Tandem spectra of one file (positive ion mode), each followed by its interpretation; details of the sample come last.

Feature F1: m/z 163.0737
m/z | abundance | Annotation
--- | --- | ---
163.0756 | 100 | C10H11O2+ (precursor)
145.0397 | 11 | 
140.9831 | 14 | 
119.0780 | 10 | 
105.0353 | 36 | C7H5O+ (loss of C3H6O)
ID: C10H11O2+; most likely C10H10O2 as [M+H]+. No structure assigned. A better scan would help confirm this. Retention 2.2 min.
Structure candidates for C10H10O2 [M+H]+, most likely first: 0.12 Allyl benzoate, C=CCOC(=O)c1ccccc1 | 0.07 Benzoylacetone, CC(=O)CC(=O)c1ccccc1 | 0.03 [6-(2-methoxyethenyl)cyclohexa-2,4-dien-1-ylidene]methanone, COC=CC1C=CC=CC1=C=O | 0.78 not listed

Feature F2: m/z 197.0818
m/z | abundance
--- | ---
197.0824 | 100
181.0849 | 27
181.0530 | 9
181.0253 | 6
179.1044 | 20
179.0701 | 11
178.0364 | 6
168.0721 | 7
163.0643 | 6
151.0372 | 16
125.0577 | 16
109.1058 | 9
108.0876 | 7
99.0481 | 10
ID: Composition C10H13O4+; not identified further. A better scan would help confirm this. Retention 2.2 min.

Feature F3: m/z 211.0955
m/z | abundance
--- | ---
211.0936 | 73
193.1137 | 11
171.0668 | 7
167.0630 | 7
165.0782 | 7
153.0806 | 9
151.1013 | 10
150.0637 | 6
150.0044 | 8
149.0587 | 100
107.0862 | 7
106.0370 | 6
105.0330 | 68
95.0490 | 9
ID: Candidate ion formulas, none certain: C11H15O4+ 0.67. Top candidate: [M+H]+ of C11H14O4. Under C11H15O4+: fragment formulas: 171.0668 C8H11O4+, 149.0587 C9H9O2+, 107.0862 C8H11+, 105.0330 C7H5O+, 95.0490 C6H7O+. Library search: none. Retention 2.3 min.

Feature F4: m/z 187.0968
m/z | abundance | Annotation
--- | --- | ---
187.0957 | 100 | C9H15O4+ (precursor)
170.1258 | 10 | 
170.0858 | 16 | 
169.0852 | 59 | C9H13O3+ (loss of H2O)
169.0325 | 11 | 
151.0756 | 34 | C9H11O2+ (loss of 2 H2O)
151.0527 | 11 | 
141.0867 | 24 | 
124.0823 | 11 | 
123.0799 | 73 | C8H11O+ (loss of CH2O2 + H2O)
105.0467 | 13 | 
96.0891 | 14 | 
95.0879 | 24 | 
81.0746 | 9 | 
ID: C9H15O4+; most likely C9H14O4 as [M+H]+. No structure assigned. A better scan would help confirm this. Retention 2.2 min.

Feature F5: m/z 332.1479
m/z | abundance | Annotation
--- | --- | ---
315.1201 | 12 | C18H19O5+ (loss of NH3)
303.1059 | 9 | 
301.0432 | 10 | 
228.1461 | 10 | 
216.1461 | 9 | 
197.0886 | 8 | 
167.0715 | 61 | C9H11O3+ (loss of C9H11NO2)
163.0863 | 8 | 
150.0673 | 33 | 
149.0593 | 100 | C9H9O2+ (loss of C9H13NO3)
149.0165 | 11 | 
148.9884 | 9 | 
138.0565 | 8 | C7H8NO2+ (loss of C11H14O3)
105.0325 | 18 | C7H5O+
ID: Best ion formula, uncertain: C18H22NO5+. Retention 2.2 min.

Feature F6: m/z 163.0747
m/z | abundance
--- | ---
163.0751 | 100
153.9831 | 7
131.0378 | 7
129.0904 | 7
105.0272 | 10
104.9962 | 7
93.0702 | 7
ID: Composition C10H11O2+; not identified further. A better scan would help confirm this. Retention 2.2 min.

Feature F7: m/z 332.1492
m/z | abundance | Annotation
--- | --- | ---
313.2109 | 13 | 
296.1362 | 12 | 
282.9662 | 17 | 
237.0669 | 12 | 
235.0404 | 12 | 
231.0602 | 12 | 
168.0655 | 22 | C8H10NO3+ (loss of C10H12O2)
167.0679 | 30 | 
150.0660 | 54 | 
149.0588 | 100 | C9H9O2+ (loss of C9H13NO3)
148.8902 | 14 | 
137.0638 | 15 | 
124.0440 | 11 | 
113.1380 | 10 | 
ID: Best ion formula, uncertain: C18H22NO5+. Retention 2.1 min.

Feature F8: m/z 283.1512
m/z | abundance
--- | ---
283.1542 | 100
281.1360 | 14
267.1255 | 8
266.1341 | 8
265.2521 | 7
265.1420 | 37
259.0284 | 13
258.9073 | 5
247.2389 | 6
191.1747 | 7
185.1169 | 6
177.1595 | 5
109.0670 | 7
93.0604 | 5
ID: Best ion formula, uncertain: C15H23O5+. A better scan would help confirm this. Retention 2.4 min.

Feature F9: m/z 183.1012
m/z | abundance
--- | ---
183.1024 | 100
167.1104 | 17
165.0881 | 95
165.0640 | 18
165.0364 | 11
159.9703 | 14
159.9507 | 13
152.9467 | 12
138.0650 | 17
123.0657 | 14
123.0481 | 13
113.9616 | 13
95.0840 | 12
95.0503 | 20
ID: Best ion formula, uncertain: C10H15O3+. Retention 2.1 min.

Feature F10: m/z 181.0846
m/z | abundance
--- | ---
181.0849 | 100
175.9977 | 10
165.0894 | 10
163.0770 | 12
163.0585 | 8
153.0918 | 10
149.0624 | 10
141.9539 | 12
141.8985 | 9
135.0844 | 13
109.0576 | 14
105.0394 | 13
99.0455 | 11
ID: Best ion formula, uncertain: C10H13O3+. A better scan would help confirm this. Retention 2.2 min.

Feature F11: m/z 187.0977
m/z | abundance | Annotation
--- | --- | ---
187.0955 | 100 | C9H15O4+ (precursor)
170.0823 | 6 | 
169.0858 | 35 | C9H13O3+ (loss of H2O)
169.0272 | 4 | 
168.1161 | 3 | 
159.1023 | 8 | C8H15O3+ (loss of CO)
159.0246 | 2 | 
151.0690 | 15 | 
141.0887 | 6 | 
140.0780 | 2 | 
124.0844 | 3 | 
123.0818 | 30 | C8H11O+ (loss of CH2O2 + H2O)
105.0702 | 7 | C8H9+ (loss of CH6O4)
95.0858 | 10 | C7H11+ (loss of C2H4O4)
ID: C9H15O4+; most likely C9H14O4 as [M+H]+. No structure assigned. A better scan would help confirm this. Retention 2.4 min.

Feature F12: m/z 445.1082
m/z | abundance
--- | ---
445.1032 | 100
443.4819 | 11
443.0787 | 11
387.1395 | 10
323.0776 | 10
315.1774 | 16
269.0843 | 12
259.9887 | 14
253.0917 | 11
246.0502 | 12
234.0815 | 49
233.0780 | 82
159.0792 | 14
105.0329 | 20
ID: Candidate ion formulas, none certain: C17H21N2O12+ 0.17. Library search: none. Retention 2.0 min.

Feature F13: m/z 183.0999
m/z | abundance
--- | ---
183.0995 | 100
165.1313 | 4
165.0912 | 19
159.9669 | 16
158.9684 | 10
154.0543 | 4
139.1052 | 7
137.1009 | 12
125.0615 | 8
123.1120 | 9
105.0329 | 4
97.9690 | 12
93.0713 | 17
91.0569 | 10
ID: Best ion formula, uncertain: C10H15O3+. A better scan would help confirm this. Retention 2.3 min.

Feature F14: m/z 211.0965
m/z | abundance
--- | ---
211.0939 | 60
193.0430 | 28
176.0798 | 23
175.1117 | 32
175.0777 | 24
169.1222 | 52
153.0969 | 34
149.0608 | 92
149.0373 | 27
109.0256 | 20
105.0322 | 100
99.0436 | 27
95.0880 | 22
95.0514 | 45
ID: C11H15O4+; most likely C11H14O4 as [M+H]+. No structure assigned. Retention 2.3 min.

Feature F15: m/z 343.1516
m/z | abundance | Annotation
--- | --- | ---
332.0683 | 2 | 
327.1008 | 2 | 
319.1982 | 3 | 
299.0317 | 3 | 
297.0111 | 2 | 
241.0884 | 2 | 
183.0672 | 3 | 
183.0353 | 2 | 
181.0480 | 3 | 
165.0851 | 7 | 
164.0777 | 15 | 
163.0758 | 100 | C10H11O2+ (loss of C10H12O3)
105.0341 | 15 | C7H5O+
105.0167 | 3 | 
ID: Tentatively Di(propylene glycol) dibenzoate, CC(COCC(C)OC(=O)c1ccccc1)OC(=O)c1ccccc1 or a related isomer (C20H22O5, [M+H]+). A better scan would help confirm this. Retention 2.1 min.
Structure candidates for C20H22O5 [M+H]+, most likely first: 0.35 Di(propylene glycol) dibenzoate, CC(COCC(C)OC(=O)c1ccccc1)OC(=O)c1ccccc1 | 0.07 2-(2-benzoyloxypropoxy)propyl benzoate, CC(COC(=O)c1ccccc1)OCC(C)OC(=O)c1ccccc1 | 0.06 3-(3-benzoyloxypropoxy)propyl benzoate, O=C(OCCCOCCCOC(=O)c1ccccc1)c1ccccc1 | 0.52 not listed

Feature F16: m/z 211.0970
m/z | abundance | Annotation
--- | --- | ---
201.0413 | 9 | 
193.0869 | 8 | C11H13O3+ (loss of H2O)
175.1219 | 11 | 
169.1293 | 6 | 
167.0635 | 14 | 
167.0197 | 8 | 
165.1005 | 9 | 
164.0419 | 8 | 
150.0517 | 8 | 
149.0592 | 100 | C9H9O2+ (loss of C2H6O2)
149.0284 | 11 | 
105.0322 | 40 | C7H5O+ (loss of C4H10O3)
99.0394 | 10 | 
95.0850 | 9 | C7H11+ (loss of C4H4O4)
ID: Best ion formula, uncertain: C11H15O4+. Retention 2.2 min.
Structure candidates for C11H14O4 [M+H]+, most likely first: 0.46 2-(2-Hydroxyethoxy)ethyl benzoate, O=C(OCCOCCO)c1ccccc1 | 0.54 not listed

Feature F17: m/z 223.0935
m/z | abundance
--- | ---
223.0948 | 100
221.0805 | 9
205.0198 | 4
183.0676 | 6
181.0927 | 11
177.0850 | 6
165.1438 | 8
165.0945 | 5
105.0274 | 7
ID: Best ion formula, uncertain: C12H15O4+. A better scan would help confirm this. Retention 2.1 min.

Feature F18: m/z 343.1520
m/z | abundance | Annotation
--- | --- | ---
285.0579 | 4 | 
235.0305 | 3 | 
217.0414 | 4 | 
183.0977 | 8 | 
183.0650 | 12 | C9H11O4+ (loss of C11H12O)
181.0506 | 5 | C9H9O4+ (loss of C11H14O)
167.0653 | 4 | 
164.0818 | 15 | 
164.0629 | 4 | 
163.0770 | 100 | C10H11O2+ (loss of C10H12O3)
140.0455 | 3 | 
106.0356 | 4 | 
105.0364 | 11 | 
105.0178 | 6 | C3H5O4+
ID: Tentatively Di(propylene glycol) dibenzoate, CC(COCC(C)OC(=O)c1ccccc1)OC(=O)c1ccccc1 (C20H22O5, [M+H]+). Class: Benzene and substituted derivatives. Retention 2.1 min.
Structure candidates for C20H22O5 [M+H]+, most likely first: 0.57 Di(propylene glycol) dibenzoate, CC(COCC(C)OC(=O)c1ccccc1)OC(=O)c1ccccc1 | 0.11 2-(2-benzoyloxypropoxy)propyl benzoate, CC(COC(=O)c1ccccc1)OCC(C)OC(=O)c1ccccc1 | 0.10 3-(3-benzoyloxypropoxy)propyl benzoate, O=C(OCCCOCCCOC(=O)c1ccccc1)c1ccccc1 | 0.09 2-(1-benzoyloxypropan-2-yloxy)propyl benzoate, CC(COC(=O)c1ccccc1)OC(C)COC(=O)c1ccccc1 | 0.13 not listed

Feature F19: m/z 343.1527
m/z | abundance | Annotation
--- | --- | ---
255.0947 | 3 | 
245.1220 | 3 | 
226.0369 | 3 | 
191.0733 | 4 | 
183.0809 | 3 | 
182.0453 | 3 | 
181.0480 | 13 | C9H9O4+ (loss of C11H14O)
164.0765 | 9 | 
163.1111 | 3 | 
163.0747 | 100 | C10H11O2+ (loss of C10H12O3)
162.9848 | 3 | 
139.0374 | 3 | 
132.1054 | 3 | 
105.0366 | 13 | 
ID: Tentatively Di(propylene glycol) dibenzoate, CC(COCC(C)OC(=O)c1ccccc1)OC(=O)c1ccccc1 (C20H22O5, [M+H]+). A better scan would help confirm this. Retention 2.0 min.
Structure candidates for C20H22O5 [M+H]+, most likely first: 0.64 Di(propylene glycol) dibenzoate, CC(COCC(C)OC(=O)c1ccccc1)OC(=O)c1ccccc1 | 0.07 2-(2-benzoyloxypropoxy)propyl benzoate, CC(COC(=O)c1ccccc1)OCC(C)OC(=O)c1ccccc1 | 0.04 3-(3-benzoyloxypropoxy)propyl benzoate, O=C(OCCCOCCCOC(=O)c1ccccc1)c1ccccc1 | 0.25 not listed

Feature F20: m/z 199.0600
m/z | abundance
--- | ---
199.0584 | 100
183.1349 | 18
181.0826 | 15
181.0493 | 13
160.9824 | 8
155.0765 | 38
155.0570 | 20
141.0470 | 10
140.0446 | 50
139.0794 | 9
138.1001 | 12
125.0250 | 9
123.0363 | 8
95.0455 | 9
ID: Composition C9H11O5+; not identified further. Much of the strong signal is not assigned to this ion. Retention 2.3 min.

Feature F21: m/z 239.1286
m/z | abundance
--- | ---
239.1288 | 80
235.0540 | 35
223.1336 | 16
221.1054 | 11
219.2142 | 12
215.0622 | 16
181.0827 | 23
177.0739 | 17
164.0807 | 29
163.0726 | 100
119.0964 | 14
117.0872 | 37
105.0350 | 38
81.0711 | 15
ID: Composition C13H19O4+; not identified further. A better scan would help confirm this. Much of the strong signal is not assigned to this ion. Retention 2.1 min.

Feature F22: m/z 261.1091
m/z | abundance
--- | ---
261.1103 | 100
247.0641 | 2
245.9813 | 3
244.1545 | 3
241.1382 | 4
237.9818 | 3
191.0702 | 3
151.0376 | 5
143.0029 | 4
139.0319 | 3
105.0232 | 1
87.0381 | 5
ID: Best ion formula, uncertain: C13H18NaO4+. Another ion of the same compound would help confirm this. Retention 2.0 min.

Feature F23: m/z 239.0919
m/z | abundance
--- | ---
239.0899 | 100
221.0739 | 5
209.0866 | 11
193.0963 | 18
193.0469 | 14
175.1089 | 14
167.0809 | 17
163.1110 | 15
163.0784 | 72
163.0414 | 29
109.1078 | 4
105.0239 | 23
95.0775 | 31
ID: Best ion formula, uncertain: C12H15O5+. A better scan would help confirm this. Much of the strong signal is not assigned to this ion. Retention 2.3 min.

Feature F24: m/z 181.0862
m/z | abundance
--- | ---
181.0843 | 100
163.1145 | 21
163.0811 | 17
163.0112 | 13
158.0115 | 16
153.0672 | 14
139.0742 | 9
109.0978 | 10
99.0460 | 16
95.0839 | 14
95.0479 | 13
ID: Best ion formula, uncertain: C10H13O3+. A better scan would help confirm this. Retention 2.2 min.

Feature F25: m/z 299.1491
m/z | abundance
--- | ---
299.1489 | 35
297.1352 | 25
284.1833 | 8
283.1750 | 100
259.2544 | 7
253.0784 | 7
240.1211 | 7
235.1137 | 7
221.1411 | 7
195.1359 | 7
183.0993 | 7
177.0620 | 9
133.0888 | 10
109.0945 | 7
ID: Best ion formula, uncertain: C15H23O6+. The call may need more than this one scan. Much of the strong signal is not assigned to this ion. Retention 2.1 min.

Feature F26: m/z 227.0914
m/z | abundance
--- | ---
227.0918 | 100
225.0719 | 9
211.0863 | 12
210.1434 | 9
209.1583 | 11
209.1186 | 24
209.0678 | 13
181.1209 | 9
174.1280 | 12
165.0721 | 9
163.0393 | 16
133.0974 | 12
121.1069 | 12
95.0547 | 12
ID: Best ion formula, uncertain: C11H15O5+. A better scan would help confirm this. Retention 2.2 min.

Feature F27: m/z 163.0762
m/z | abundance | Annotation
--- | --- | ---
163.0745 | 100 | C10H11O2+ (precursor)
131.0410 | 6 | 
106.0373 | 17 | 
105.0326 | 47 | C7H5O+ (loss of C3H6O)
103.0579 | 11 | 
ID: Composition C10H11O2+; not identified further. A better scan would help confirm this. Retention 2.1 min.
Structure candidates, most likely first: 0.28 Benzoylacetone, CC(=O)CC(=O)c1ccccc1 as [M+H]+ | 0.14 Allyl benzoate, C=CCOC(=O)c1ccccc1 as [M+H]+ | 0.04 3-hydroxypropyl benzoate, O=C(OCCCO)c1ccccc1 as [M+H-H2O]+ | 0.54 not listed

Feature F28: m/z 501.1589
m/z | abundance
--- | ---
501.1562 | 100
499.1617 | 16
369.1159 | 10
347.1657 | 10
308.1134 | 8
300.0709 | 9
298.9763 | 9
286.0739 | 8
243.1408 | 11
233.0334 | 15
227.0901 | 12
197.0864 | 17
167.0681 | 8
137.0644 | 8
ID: Best ion formula, uncertain: C20H30NaO13+. Another ion of the same compound would help confirm this. Retention 2.2 min.

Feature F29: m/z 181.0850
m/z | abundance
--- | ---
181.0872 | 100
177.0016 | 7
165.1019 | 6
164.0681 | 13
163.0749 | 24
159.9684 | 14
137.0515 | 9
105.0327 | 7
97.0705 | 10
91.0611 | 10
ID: Best ion formula, uncertain: C10H13O3+. Retention 2.2 min.

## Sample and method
Sample origin: Homo sapiens
MS platform: maXis
Preparation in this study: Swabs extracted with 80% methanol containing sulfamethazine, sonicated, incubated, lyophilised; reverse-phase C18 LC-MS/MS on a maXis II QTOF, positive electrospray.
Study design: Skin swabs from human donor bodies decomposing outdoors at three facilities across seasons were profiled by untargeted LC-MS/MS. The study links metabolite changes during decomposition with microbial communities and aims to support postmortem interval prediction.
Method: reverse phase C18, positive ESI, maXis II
Extract: 80% methanol
Material: skin swab
Treatment: decomposition of donor body outdoors
Clinical group: deceased
Dataset: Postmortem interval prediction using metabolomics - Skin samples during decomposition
